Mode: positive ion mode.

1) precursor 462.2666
81.0700 16 C6H9+
93.0696 6 C7H9+
95.0855 14 C7H11+
105.0697 7 C8H9+
107.0853 13 C8H11+
109.1014 5 C8H13+
119.0860 5 C9H11+
121.1009 7 C9H13+
123.1166 4 C9H15+
126.0219 100 C2H8NO3S+
131.0859 7 C10H11+
133.1012 6 C10H13+
145.1012 14 C11H13+
147.1170 7 C11H15+
149.0967 4
157.1013 16 C12H13+
159.1170 16 C12H15+
161.1320 5 C12H17+
171.1165 5 C13H15+
183.1165 5 C14H15+
185.1324 14 C14H17+
187.1483 6 C14H19+
199.1484 21 C15H19+
201.1629 10 C15H21+
208.0634 28 C7H14NO4S+
209.1323 39 C16H17+
211.1474 7 C16H19+
213.1640 20 C16H21+
225.1637 7 C17H21+
227.1435 31 C16H19O+
227.1803 5
241.1948 12 C18H25+
319.2409 48 C24H31+
337.2518 89 C24H33O+
338.2572 7
462.2665 70 C26H40NO4S+ (precursor)
What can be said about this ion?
Best ion formula, uncertain: C26H40NO4S+. Retention time: 6.6 min.

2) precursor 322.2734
62.0604 100 C2H8NO+
67.0545 7 C5H7+
69.0703 3
81.0701 11 C6H9+
93.0698 6 C7H9+
95.0857 9 C7H11+
107.0856 3
109.1012 9 C8H13+
121.1013 2
123.1168 6 C9H15+
133.1015 3
135.1167 2
149.1322 2
163.1483 2
243.2106 3
261.2220 3
322.2741 24 C20H36NO2+ (precursor)
Annotation?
A weak lead: NAE 18:3, C20H35NO2, [M+H]+. Retention time: 6.6 min.

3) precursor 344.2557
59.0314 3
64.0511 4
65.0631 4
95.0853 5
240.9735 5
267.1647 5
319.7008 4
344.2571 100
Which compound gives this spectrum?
Composition C20H35NNaO2+; not identified further. This ion alone may not settle the call. Retention time: 6.6 min.

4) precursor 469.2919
57.0703 3
69.0704 4
71.0861 3
81.0701 4 C6H9+
83.0857 4
89.0599 4 C4H9O2+
95.0856 3
97.1010 3
98.9841 43 H4O4P+
155.0103 100 C3H8O5P+
158.0765 3
173.0209 13 C3H10O6P+
229.0479 4
375.8027 3
469.2944 19 C22H46O8P+ (precursor)
What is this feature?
A weak lead: LPG O-16:1, C22H45O8P, [M+H]+. Retention time: 6.6 min.

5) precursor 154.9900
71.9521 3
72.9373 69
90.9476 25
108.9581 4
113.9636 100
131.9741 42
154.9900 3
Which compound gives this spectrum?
Likely inorganic or metal-containing ion. Retention time: 6.6 min.

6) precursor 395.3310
67.0547 9 C5H7+
95.0857 10 C7H11+
105.0699 7 C8H9+
109.1009 7 C8H13+
119.0854 7 C9H11+
121.1009 8 C9H13+
133.1011 12 C10H13+
137.0602 8
161.1320 8 C12H17+
395.3325 100 C28H43O+ (precursor)
Which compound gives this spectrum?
Best ion formula, uncertain: C28H43O+. A better scan would help confirm this. Retention time: 6.6 min.
Structure candidates for C28H44O2 [M+H-H2O]+, most likely first: 1alpha-hydroxyvitamin D2, C=C1C(=CC=C2CCCC3(C)C2CCC3C(C)C=CC(C)C(C)C)CC(O)CC1O, p=21%; C=C(C)C1CCC2(C=O)CCC3(C)C(CCC4C5(C)CCC(O)CC5CCC43C)C12, p=3%; other, p=76%

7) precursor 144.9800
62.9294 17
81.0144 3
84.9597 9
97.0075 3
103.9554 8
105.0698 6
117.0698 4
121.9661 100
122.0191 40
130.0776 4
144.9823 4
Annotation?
Likely inorganic or metal-containing ion. Retention time: 6.6 min.

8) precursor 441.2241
69.0701 2 C5H9+
81.0700 7 C6H9+
83.0857 3 C6H11+
93.0700 2 C7H9+
95.0854 9 C7H11+
105.0701 2 C8H9+
107.0854 5 C8H11+
109.1009 4 C8H13+
115.0365 28 C3H8NaO3+
119.0853 1 C9H11+
121.1009 2 C9H13+
123.1166 3 C9H15+
133.1004 2 C10H13+
135.1169 4 C10H15+
138.8293 1
145.1010 2 C11H13+
147.1170 1 C11H15+
149.0957 2 C10H13O+
149.1318 2 C11H17+
151.0761 1 C9H11O2+
159.1166 1 C12H15+
161.1326 2 C12H17+
163.1479 2 C12H19+
165.0910 10 C10H13O2+
174.1349 1
177.1634 2 C13H21+
177.1781 1
189.1638 4 C14H21+
195.8325 1
199.1475 2 C15H19+
203.1796 2 C15H23+
205.1214 2 C13H17O2+
349.2687 1
367.1502 1 C20H24NaO5+
390.2487 1
441.2243 100 C24H34NaO6+ (precursor)
Best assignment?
Best ion formula, uncertain: C24H34NaO6+. Retention time: 6.7 min.

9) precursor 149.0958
65.0389 9 C5H5+
67.0545 2 C5H7+
69.0701 1
79.0543 8 C6H7+
81.0700 11 C6H9+
91.0541 6 C7H7+
93.0332 2 C6H5O+
93.0699 35 C7H9+
94.0733 1
105.0334 2 C7H5O+
105.0697 8 C8H9+
107.0853 17 C8H11+
111.0437 2
121.0283 41
121.0648 1
121.1009 24 C9H13+
122.0314 2
123.0802 2 C8H11O+
133.0758 2
147.0892 1
149.0960 100 C10H13O+ (precursor)
What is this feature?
Composition C10H13O+; not identified further. Retention time: 6.7 min.
Structure candidates for C10H12O [M+H]+, most likely first: Mesitaldehyde, Cc1cc(C)c(C=O)c(C)c1, p=10%; Cuminaldehyde, CC(C)c1ccc(C=O)cc1, p=3%; 2,4,5-trimethylbenzaldehyde, Cc1cc(C)c(C=O)cc1C, p=3%; other, p=84%

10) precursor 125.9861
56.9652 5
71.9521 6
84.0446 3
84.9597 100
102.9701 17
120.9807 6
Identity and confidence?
Likely calcium adduct ion: CaC3H4NO2+. Retention time: 6.7 min.

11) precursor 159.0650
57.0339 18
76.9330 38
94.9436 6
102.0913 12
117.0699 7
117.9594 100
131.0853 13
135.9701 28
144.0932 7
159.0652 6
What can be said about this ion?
Likely inorganic or metal-containing ion. A better scan would help confirm this. Retention time: 6.7 min.

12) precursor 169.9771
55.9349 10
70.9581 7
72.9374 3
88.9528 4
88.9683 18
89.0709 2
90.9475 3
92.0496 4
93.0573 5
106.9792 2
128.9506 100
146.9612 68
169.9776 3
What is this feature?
Likely inorganic or metal-containing ion. Retention time: 6.7 min.

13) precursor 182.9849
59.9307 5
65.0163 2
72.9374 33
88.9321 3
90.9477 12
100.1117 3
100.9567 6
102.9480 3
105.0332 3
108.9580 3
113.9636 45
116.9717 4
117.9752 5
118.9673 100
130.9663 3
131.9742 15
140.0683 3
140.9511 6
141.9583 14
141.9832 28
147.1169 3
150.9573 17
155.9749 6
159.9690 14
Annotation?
Likely inorganic or metal-containing ion. Retention time: 6.7 min.

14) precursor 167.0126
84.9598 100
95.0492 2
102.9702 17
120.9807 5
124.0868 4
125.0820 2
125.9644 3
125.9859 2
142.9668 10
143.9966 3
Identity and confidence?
Likely inorganic or metal-containing ion. Retention time: 6.7 min.

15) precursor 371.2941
67.0548 10 C5H7+
73.0469 36
81.0699 28 C6H9+
83.0859 10 C6H11+
91.0574 100
93.0702 6 C7H9+
95.0855 28 C7H11+
105.0702 11 C8H9+
107.0859 17 C8H11+
109.1010 29 C8H13+
115.0757 14 C6H11O2+
119.0860 13 C9H11+
121.1010 18 C9H13+
133.1013 19 C10H13+
135.1169 28 C10H15+
145.1015 11 C11H13+
147.1172 16 C11H15+
149.1328 13 C11H17+
159.1173 10 C12H15+
161.1324 24 C12H17+
163.1488 11 C12H19+
173.1335 11
175.1488 14 C13H19+
187.1485 10 C14H19+
201.1653 12
203.1798 11 C15H23+
209.1541 9 C13H21O2+
211.1489 10 C16H19+
215.1806 15
235.1692 17 C15H23O2+
261.1861 14
268.9796 10
275.2011 11 C18H27O2+
285.0092 48
355.0720 13
371.2946 100 C25H39O2+ (precursor)
Which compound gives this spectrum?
Composition C25H39O2+; not identified further. Likely class: Steroids and steroid derivatives. Retention time: 6.7 min.

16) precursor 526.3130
57.0703 17 C4H9+
60.0447 6 C2H6NO+
71.0858 14 C5H11+
81.0700 13 C6H9+
83.0856 5 C6H11+
85.1012 6 C6H13+
88.0393 65 C3H6NO2+
95.0855 13 C7H11+
97.1009 5 C7H13+
98.9840 12 H4O4P+
106.0498 30 C3H8NO3+
109.1011 5 C8H13+
155.0105 32 C3H8O5P+
173.0202 3
196.1950 2
341.2641 5
341.3050 100 C21H41O3+
342.3085 11
354.3021 3
421.2731 6
489.3427 3
What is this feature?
A weak lead: LPS 18:0, C24H48NO9P, [M+H]+. Retention time: 6.8 min.

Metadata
Sample origin: Mus musculus
Acquired on: Q Exactive
This injection: strain: C57BL/6N; treatment: BBS (control); sleep: ad libitum; material: stool; method: C18 reverse phase, positive mode, Q Exactive; extract: methanol-water (1:1); latitude and longitude as deposited: 42.06 N, 87.67 W; time: necropsy
Study: ONR Primary - Stool
